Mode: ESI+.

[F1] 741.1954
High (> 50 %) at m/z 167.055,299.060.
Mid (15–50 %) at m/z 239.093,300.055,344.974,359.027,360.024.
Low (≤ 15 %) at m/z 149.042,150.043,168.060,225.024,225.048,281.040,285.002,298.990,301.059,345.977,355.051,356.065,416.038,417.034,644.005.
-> Reads as siloxane background ion. RT 13.5 min.

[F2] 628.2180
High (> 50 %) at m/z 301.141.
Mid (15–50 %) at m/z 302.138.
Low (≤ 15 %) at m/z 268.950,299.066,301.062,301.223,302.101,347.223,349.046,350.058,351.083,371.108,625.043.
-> Candidate ion formulas, none certain: C26H39NNaO15+ 0.08. RT 13.7 min.

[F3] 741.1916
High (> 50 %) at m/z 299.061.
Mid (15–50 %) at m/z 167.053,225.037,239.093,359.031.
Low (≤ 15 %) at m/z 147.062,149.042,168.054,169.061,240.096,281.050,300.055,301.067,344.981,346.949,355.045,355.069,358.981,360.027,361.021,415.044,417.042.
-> Reads as siloxane background ion. RT 14.0 min.

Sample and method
Source given for the study: animalia
Instrument: maXis
Preparation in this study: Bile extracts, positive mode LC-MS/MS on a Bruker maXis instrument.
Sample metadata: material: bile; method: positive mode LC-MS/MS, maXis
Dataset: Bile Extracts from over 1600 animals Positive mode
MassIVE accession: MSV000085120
